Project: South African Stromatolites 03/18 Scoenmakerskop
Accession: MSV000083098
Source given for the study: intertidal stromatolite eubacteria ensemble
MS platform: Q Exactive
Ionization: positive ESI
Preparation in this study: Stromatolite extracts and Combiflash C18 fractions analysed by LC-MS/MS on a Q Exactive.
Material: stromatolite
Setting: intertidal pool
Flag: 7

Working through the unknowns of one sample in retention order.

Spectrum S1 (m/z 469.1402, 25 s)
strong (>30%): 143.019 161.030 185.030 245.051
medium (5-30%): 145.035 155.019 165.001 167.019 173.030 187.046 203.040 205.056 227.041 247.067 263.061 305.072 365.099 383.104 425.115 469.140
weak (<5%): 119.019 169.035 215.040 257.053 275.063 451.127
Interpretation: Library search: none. Tentative formulas, best first: C22H26N2NaO6S+ 0.10.

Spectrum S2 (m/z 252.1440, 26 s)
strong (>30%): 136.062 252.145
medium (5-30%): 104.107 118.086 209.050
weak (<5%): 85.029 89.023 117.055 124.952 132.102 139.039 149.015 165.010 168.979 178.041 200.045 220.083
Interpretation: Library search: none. No formula scored well. Small ions: 136.062 C5H6N5+, 118.086 C5H12NO2+, 104.107 C5H14NO+. Commonly read as 136.062 (protonated adenine), though other structures fit.

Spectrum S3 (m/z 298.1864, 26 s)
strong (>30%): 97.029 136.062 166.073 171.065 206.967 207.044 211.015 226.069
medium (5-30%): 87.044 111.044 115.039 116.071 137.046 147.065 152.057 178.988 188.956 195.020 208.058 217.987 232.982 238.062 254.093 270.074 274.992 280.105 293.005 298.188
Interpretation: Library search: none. No formula scored well. Small ions: 97.029 C5H5O2+, 87.044 C4H7O2+.

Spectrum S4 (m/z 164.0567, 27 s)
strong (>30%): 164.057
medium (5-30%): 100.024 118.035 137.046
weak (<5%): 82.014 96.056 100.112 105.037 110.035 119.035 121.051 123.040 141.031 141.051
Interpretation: Main product ions: 137.046 C5H5N4O+, 121.051 C5H5N4+, 96.056 C4H6N3+. Composition C6H6N5O+; not identified further.

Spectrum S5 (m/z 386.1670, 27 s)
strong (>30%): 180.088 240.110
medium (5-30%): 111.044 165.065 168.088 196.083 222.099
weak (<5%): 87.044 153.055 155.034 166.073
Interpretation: Main product ions: 240.110 C9H14N5O3+, 196.083 C7H10N5O2+, 180.088 C7H10N5O+, 111.044 C6H7O2+. Tentative composition C15H24N5O7+.

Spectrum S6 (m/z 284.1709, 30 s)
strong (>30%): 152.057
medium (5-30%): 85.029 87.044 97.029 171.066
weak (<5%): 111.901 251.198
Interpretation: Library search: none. No formula scored well.

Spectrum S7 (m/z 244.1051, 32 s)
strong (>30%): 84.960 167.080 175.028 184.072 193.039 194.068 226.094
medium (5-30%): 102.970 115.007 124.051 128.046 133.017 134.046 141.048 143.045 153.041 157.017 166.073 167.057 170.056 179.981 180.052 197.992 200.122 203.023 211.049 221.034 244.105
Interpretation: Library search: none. No formula scored well. Neutral losses: H2O to 226.094. Small ions: 143.045 C5H7N2O3+.

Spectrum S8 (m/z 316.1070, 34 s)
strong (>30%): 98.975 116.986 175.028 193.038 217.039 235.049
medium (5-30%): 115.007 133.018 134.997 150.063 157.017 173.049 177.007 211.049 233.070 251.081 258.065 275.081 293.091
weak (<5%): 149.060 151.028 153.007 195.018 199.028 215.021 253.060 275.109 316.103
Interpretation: Likely calcium adduct ion: CaC12H22NO6+.

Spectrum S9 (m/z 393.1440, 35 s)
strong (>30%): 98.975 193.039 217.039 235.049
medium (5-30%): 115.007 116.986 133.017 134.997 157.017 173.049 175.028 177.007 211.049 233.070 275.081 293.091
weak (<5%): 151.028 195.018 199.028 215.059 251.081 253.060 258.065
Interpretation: Likely calcium adduct ion: CaC15H29O9+.

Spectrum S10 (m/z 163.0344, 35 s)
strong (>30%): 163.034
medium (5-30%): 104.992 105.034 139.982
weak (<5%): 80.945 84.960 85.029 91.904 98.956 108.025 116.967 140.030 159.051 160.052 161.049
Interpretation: Reads as inorganic or metal-containing ion.

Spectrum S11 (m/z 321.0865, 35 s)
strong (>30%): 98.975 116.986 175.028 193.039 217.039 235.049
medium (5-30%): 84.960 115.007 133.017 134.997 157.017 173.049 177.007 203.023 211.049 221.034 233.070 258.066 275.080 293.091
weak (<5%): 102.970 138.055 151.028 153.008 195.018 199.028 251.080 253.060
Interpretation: Likely calcium adduct ion: CaC11H21O8+.

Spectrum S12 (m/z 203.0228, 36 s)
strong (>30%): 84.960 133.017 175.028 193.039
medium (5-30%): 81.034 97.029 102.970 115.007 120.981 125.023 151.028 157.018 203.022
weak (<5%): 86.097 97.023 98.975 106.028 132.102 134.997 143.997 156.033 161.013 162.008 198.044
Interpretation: Likely calcium adduct ion: CaC6H11O5+.

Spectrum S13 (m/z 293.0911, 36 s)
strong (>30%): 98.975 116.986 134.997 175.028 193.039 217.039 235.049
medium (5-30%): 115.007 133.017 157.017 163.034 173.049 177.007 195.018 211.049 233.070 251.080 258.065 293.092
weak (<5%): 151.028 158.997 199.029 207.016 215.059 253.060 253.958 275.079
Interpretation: Likely calcium adduct ion: CaC10H21O7+.

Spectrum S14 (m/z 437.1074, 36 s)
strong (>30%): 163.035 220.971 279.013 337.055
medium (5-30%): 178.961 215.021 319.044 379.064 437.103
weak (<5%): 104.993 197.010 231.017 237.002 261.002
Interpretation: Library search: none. Tentative formulas, best first: C14H22N4O10P+ 0.38.

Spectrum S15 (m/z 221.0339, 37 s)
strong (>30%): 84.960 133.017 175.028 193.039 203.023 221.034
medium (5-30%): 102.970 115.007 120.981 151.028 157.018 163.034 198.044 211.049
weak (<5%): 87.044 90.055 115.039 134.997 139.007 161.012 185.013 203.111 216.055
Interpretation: Likely calcium adduct ion: CaC6H13O6+.
